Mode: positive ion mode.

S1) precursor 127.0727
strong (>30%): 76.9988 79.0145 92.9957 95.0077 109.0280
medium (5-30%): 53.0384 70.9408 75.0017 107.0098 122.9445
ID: No formula scored well. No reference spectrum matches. Elutes at 3.7 min.

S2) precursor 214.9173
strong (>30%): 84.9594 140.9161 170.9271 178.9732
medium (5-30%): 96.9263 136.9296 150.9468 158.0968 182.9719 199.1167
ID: Likely inorganic or metal-containing ion. This scan alone may not settle the call. Confidence 0.74. Elutes at 3.8 min.

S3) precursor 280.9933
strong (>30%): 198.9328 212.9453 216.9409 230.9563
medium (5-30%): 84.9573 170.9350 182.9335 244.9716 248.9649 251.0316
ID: Likely inorganic or metal-containing ion. Confidence 0.80. Elutes at 3.8 min.

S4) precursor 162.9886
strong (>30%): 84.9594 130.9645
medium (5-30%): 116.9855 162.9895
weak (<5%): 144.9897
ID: Likely inorganic or metal-containing ion. Confidence 0.80. Elutes at 4.0 min.

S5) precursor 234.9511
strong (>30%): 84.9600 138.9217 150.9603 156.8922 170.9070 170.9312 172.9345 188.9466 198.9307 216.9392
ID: Neutral losses: H2O to 216.9392, 2 H2O to 198.9307. No formula scored well. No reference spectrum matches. Elutes at 4.1 min.

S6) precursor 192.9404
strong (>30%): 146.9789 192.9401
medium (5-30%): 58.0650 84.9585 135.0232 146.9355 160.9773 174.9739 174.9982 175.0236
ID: Neutral losses: CH2O2 to 146.9355. No formula scored well. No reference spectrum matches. Elutes at 4.2 min.

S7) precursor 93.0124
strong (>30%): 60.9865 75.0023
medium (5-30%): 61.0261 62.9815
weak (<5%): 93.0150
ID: CH5N2OS+; most likely CH4N2OS as [M+H]+. No structure assigned. Confidence 0.83. Elutes at 4.2 min.
Ranked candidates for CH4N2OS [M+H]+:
  hydroxythiourea, NC(=S)NO: 0.11
  diazenyl-methyl-oxidosulfanium, C[S+]([O-])N=N: 0.07
  hydroxy (1E)-N-aminomethanimidothioate, NN=CSO: 0.04
  hydroxy carbamimidothioate, N=C(N)SO: 0.03
  methoxysulfanyldiazene, COSN=N: 0.03
  none of these: 0.72

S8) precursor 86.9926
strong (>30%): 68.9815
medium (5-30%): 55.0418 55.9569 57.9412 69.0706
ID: Neutral losses: H2O to 68.9815. No formula scored well. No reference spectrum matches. Elutes at 4.2 min.

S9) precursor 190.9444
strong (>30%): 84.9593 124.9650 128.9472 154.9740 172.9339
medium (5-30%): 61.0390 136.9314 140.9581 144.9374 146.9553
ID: Neutral losses: H2O to 172.9339, CO2 to 146.9553, CH2O2 to 144.9374. No formula scored well. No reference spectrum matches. Elutes at 4.2 min.

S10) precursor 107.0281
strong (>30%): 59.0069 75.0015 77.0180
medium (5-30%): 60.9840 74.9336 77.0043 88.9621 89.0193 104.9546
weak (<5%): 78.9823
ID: Neutral losses: CH2O to 77.0180, CH4O to 75.0015. No formula scored well. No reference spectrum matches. Elutes at 4.2 min.

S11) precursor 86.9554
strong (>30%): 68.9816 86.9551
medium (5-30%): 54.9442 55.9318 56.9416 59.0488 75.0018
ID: Likely inorganic or metal-containing ion. Confidence 0.80. Elutes at 4.3 min.

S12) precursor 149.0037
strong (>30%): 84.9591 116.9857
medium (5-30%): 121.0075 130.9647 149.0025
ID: Likely inorganic or metal-containing ion. Confidence 0.80. Elutes at 4.3 min.

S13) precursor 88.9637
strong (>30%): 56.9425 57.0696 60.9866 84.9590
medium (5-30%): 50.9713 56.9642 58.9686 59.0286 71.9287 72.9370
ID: Likely inorganic or metal-containing ion. Confidence 0.80. Elutes at 4.4 min.

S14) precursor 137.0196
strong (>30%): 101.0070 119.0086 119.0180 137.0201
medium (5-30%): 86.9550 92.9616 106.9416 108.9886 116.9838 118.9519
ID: Likely inorganic or metal-containing ion. This scan alone may not settle the call. Confidence 0.76. Elutes at 4.4 min.

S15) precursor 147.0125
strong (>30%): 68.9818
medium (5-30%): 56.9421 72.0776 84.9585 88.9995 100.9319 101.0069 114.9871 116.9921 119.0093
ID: Likely inorganic or metal-containing ion. Confidence 0.80. Elutes at 4.5 min.

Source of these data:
Instrument: 6545 Q-TOF LC/MS
Run details: run type: blank
Title: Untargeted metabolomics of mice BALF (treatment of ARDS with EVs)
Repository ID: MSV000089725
